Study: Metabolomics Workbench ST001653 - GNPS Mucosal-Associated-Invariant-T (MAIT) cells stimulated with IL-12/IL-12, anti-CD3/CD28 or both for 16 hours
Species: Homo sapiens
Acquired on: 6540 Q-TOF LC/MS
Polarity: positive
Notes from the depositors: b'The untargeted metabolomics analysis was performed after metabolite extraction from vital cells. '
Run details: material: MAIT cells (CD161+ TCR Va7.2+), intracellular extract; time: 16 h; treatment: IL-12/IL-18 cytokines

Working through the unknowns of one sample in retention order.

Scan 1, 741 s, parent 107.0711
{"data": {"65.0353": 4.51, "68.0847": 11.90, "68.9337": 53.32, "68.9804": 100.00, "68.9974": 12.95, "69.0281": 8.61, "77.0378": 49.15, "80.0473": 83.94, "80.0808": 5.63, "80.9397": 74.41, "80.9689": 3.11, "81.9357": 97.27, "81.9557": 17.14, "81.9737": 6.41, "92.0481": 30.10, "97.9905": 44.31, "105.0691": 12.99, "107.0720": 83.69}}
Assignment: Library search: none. No confident formula.

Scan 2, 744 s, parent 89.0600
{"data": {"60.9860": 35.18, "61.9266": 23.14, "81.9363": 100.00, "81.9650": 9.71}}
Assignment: Ion formula probably C4H9O2+. This ion alone may not settle the call. Some main peaks are unassigned, so the spectrum may be mixed.

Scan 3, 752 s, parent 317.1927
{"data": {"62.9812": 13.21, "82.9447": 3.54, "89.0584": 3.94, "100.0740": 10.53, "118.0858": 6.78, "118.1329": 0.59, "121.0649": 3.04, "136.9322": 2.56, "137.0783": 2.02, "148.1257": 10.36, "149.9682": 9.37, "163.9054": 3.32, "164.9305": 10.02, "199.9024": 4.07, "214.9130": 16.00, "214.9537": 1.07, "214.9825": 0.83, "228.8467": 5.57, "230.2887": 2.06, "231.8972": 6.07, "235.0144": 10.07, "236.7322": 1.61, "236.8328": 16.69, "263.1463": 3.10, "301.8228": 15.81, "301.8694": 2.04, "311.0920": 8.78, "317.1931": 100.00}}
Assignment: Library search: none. No confident formula.

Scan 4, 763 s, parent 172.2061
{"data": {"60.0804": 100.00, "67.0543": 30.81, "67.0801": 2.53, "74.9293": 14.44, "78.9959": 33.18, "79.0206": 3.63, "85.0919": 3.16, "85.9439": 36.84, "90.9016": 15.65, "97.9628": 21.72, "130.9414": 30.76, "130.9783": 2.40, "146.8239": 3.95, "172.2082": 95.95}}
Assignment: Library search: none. No confident formula.

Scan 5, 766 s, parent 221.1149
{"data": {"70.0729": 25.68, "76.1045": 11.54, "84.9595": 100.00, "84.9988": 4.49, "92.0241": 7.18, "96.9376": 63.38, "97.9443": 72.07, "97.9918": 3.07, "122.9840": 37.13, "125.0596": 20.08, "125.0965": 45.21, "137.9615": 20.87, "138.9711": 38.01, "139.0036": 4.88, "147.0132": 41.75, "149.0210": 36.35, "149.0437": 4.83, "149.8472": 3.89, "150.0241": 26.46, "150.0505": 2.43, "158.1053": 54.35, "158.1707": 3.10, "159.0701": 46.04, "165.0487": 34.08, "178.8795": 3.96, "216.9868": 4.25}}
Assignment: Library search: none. No confident formula.

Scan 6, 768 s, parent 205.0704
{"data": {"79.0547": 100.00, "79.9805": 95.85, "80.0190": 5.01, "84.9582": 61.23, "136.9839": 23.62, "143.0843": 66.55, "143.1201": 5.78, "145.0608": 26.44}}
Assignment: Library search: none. No confident formula.

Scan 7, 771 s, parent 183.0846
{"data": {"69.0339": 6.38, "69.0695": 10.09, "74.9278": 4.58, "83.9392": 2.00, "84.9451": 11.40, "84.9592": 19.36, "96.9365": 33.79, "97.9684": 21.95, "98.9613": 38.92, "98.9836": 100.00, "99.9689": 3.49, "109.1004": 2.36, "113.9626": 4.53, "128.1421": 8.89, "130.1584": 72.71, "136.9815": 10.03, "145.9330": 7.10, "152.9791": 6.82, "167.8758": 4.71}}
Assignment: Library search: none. No confident formula.

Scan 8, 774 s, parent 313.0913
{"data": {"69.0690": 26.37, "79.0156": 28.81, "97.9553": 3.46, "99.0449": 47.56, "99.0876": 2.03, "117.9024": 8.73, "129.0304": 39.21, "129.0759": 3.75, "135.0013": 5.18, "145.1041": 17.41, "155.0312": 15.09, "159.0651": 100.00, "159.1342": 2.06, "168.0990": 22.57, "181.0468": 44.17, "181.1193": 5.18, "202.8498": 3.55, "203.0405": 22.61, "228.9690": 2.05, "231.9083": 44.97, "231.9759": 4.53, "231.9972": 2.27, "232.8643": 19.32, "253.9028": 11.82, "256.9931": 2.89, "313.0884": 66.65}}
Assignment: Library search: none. No confident formula.

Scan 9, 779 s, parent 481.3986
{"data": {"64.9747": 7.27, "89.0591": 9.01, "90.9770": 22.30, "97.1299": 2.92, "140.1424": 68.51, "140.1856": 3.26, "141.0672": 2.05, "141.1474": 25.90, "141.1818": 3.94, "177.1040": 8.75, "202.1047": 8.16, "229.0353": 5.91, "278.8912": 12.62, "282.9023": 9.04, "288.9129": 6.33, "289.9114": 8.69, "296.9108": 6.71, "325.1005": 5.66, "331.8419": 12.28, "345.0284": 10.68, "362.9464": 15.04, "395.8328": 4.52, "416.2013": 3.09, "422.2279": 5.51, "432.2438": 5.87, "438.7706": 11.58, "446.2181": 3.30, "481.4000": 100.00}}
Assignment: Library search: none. No confident formula.

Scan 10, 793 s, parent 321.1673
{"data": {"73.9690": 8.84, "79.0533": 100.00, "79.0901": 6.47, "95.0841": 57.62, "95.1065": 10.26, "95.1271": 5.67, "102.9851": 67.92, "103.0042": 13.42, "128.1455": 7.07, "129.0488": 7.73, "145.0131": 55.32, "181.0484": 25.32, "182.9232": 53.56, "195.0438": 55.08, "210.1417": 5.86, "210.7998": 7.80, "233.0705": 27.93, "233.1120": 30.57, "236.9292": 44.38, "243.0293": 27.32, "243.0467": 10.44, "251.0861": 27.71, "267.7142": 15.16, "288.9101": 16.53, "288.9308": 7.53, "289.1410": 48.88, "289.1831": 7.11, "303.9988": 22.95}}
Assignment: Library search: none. No confident formula. Losses from the precursor: CH4O to 289.1410.

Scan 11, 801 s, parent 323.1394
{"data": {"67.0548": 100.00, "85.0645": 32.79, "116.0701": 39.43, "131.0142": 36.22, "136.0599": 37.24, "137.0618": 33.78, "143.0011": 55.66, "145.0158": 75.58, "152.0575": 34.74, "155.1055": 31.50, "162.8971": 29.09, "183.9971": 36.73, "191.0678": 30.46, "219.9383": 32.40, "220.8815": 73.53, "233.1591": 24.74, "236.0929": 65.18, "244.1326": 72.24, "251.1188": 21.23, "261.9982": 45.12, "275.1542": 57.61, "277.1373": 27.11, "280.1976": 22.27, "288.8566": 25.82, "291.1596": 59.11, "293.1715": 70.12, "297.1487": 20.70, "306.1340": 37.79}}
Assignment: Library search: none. No confident formula.

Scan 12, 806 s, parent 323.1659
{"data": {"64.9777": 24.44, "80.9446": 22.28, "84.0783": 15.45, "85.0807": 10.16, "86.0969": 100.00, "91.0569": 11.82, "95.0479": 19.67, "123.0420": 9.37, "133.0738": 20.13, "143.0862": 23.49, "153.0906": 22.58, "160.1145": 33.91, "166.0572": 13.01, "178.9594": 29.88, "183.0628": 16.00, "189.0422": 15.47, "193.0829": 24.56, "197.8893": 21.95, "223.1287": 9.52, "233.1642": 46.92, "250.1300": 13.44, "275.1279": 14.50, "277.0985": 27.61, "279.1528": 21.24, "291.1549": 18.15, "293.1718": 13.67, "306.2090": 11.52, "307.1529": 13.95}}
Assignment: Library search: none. No confident formula.

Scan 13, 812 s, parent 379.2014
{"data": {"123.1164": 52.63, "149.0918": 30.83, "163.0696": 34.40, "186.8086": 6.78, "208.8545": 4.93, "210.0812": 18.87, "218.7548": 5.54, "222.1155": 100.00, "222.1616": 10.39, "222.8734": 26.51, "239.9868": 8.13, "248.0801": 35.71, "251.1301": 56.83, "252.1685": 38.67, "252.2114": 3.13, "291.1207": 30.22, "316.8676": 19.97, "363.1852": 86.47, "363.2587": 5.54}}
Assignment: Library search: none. No confident formula.

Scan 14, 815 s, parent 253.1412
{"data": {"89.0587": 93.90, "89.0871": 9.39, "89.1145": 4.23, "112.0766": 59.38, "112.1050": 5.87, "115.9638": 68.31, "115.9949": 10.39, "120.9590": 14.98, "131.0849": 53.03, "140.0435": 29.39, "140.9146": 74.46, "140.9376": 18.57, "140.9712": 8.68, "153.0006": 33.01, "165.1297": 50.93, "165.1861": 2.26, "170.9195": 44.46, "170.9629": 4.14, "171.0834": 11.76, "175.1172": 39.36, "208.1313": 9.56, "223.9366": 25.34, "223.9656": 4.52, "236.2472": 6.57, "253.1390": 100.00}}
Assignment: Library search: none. No confident formula.

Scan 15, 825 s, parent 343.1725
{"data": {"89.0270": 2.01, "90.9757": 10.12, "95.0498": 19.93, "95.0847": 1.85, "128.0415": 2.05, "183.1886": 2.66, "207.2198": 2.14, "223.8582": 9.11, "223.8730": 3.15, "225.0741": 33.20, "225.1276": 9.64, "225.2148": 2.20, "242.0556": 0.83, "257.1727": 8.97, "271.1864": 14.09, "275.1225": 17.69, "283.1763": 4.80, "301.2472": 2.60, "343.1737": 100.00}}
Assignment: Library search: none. No confident formula. Losses from the precursor: C3H2O3 to 257.1727.

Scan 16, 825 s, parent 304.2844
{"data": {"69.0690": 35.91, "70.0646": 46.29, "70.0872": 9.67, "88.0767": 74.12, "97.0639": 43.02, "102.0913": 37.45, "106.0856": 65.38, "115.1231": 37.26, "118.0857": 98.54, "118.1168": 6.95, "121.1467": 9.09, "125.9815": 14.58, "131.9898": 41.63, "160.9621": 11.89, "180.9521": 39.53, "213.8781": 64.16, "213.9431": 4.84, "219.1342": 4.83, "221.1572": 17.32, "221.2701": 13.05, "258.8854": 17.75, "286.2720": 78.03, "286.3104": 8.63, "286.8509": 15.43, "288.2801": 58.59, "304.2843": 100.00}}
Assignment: Ion C17H38NO3+, likely [M+H]+ of C17H37NO3; structure open.

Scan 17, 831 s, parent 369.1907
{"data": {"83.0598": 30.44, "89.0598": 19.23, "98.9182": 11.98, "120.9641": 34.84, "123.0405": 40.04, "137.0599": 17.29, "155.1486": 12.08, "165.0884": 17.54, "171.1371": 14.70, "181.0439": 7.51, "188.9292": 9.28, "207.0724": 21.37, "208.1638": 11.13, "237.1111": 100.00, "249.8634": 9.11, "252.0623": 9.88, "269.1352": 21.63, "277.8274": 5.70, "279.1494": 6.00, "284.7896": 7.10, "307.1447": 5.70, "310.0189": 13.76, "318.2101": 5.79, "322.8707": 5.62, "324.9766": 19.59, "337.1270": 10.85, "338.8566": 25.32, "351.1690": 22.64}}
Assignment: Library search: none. No confident formula.

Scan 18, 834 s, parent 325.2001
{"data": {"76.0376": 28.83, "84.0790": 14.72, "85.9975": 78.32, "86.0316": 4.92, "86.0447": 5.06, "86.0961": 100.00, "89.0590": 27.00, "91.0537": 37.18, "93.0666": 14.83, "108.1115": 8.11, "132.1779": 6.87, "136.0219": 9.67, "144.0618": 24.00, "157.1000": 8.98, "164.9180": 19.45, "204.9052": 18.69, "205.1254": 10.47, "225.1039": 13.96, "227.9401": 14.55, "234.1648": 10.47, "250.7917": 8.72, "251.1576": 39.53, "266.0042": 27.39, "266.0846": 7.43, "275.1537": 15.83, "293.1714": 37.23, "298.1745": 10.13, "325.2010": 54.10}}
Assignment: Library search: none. No confident formula.

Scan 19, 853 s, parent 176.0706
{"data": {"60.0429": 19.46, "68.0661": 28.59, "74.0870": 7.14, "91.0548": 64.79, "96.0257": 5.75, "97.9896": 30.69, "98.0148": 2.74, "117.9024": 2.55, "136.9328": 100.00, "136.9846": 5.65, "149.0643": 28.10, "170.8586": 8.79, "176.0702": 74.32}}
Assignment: Ion formula probably C10H10NO2+. May be an in-source fragment. Some main peaks are unassigned, so the spectrum may be mixed.
